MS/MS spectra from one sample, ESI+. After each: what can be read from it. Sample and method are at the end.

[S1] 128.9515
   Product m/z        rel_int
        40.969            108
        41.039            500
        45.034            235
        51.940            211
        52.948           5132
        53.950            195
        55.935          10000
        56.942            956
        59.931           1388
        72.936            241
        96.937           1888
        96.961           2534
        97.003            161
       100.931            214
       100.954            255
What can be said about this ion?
Reads as inorganic or metal-containing ion. Confidence 0.80.

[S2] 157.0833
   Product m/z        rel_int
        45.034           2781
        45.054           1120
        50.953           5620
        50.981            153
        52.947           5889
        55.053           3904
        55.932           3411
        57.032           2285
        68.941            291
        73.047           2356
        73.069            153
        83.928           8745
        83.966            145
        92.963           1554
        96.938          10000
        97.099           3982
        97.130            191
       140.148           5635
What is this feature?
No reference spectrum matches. No confident formula. By mass alone: 55.053 C4H7+, 45.034 C2H5O+.

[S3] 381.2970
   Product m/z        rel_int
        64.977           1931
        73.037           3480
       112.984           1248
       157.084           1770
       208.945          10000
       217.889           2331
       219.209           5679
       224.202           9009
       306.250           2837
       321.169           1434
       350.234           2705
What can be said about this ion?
Tentative composition C21H42NaO4+.

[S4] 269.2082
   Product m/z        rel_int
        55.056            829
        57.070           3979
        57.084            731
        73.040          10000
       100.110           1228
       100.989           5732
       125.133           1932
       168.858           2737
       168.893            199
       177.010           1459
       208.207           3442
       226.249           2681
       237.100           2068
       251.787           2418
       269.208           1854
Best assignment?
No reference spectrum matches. No confident formula. By mass alone: 57.070 C4H9+.

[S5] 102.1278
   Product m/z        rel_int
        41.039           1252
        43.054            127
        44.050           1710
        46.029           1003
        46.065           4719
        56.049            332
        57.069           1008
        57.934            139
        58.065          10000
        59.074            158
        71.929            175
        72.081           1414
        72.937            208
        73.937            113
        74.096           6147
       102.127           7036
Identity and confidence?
Likely Triethylamine, CCN(CC)CC (C6H15N, [M+H]+). Confidence 0.80.
Chance of each structure for C6H15N [M+H]+: 80% Triethylamine, CCN(CC)CC; 20% none of these
Peak formulas, by exact mass: m/z 41.039 C3H5+ (loss of C3H11N); m/z 44.050 C2H6N+ (loss of C4H10); m/z 46.065 C2H8N+ (loss of C4H8); m/z 57.069 C4H9+ (loss of C2H7N); m/z 58.065 C3H8N+ (loss of C3H8); m/z 72.081 C4H10N+ (loss of C2H6); m/z 74.096 C4H12N+ (loss of C2H4); m/z 102.127 C6H16N+ precursor

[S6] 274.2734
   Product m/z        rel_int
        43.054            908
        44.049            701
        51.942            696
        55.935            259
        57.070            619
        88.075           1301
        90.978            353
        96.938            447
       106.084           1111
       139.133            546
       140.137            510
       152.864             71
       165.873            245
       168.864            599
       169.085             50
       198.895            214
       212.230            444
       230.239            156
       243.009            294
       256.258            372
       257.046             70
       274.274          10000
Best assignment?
Likely formula C16H35NO2 ([M+H]+, ion C16H36NO2+).

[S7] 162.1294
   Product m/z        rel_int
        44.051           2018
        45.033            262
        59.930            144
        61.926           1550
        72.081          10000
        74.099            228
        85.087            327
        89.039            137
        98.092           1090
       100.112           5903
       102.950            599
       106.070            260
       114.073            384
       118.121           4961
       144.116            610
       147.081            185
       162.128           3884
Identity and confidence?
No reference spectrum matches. No confident formula. By mass alone: 100.112 C6H14N+.

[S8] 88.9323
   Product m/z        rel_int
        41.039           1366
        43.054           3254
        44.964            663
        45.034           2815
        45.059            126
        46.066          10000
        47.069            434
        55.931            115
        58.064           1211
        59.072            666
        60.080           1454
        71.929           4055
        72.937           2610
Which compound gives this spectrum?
Likely iron adduct ion: FeHO2+. Confidence 0.97.

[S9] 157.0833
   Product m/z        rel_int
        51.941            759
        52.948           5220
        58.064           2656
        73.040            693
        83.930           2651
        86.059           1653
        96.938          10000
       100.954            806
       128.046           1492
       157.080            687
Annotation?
Reads as inorganic or metal-containing ion. Confidence 0.80.

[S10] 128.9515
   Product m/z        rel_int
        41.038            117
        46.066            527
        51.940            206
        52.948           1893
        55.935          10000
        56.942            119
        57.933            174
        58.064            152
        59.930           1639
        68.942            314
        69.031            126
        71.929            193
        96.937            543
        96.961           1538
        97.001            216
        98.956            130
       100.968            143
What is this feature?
Reads as inorganic or metal-containing ion. Confidence 0.80.

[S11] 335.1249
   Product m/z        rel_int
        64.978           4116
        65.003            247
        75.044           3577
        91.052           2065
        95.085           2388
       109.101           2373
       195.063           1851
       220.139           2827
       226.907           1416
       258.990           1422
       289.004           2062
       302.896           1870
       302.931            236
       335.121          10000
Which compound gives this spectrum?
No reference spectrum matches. No confident formula. By mass alone: 109.101 C8H13+, 95.085 C7H11+, 75.044 C3H7O2+.

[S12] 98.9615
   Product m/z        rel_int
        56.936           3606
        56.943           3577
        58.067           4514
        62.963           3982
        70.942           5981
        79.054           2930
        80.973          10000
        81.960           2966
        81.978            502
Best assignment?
Reads as inorganic or metal-containing ion. Confidence 0.80.

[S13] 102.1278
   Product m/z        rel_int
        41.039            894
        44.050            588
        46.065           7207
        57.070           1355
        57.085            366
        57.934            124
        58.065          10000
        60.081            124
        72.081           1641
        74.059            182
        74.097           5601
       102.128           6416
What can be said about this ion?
Likely Triethylamine, CCN(CC)CC (C6H15N, [M+H]+). Confidence 0.80.
Chance of each structure for C6H15N [M+H]+: 80% Triethylamine, CCN(CC)CC; 20% none of these
Peak formulas, by exact mass: m/z 41.039 C3H5+ (loss of C3H11N); m/z 44.050 C2H6N+ (loss of C4H10); m/z 46.065 C2H8N+ (loss of C4H8); m/z 57.070 C4H9+ (loss of C2H7N); m/z 58.065 C3H8N+ (loss of C3H8); m/z 72.081 C4H10N+ (loss of C2H6); m/z 74.097 C4H12N+ (loss of C2H4); m/z 102.128 C6H16N+ precursor

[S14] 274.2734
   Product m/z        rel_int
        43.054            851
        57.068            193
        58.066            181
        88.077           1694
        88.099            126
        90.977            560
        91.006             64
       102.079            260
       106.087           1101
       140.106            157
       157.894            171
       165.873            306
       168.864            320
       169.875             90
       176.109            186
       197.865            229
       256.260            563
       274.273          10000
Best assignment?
Ion formula C16H36NO2+; adduct and structure open.

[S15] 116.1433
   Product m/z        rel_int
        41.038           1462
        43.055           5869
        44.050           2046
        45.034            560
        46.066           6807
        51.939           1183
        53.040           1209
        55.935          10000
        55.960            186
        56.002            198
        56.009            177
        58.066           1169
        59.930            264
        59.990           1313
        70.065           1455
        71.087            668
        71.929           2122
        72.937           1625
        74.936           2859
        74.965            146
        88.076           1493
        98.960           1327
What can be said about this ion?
Likely formula C7H17N ([M+H]+, ion C7H18N+). Much of the strong signal is not assigned to this ion.

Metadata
Organism: Homo sapiens
Acquired on: 6545 Q-TOF LC/MS
Dataset: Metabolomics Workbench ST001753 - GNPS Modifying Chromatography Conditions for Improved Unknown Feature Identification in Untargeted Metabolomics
Tags: GNPS
MassIVE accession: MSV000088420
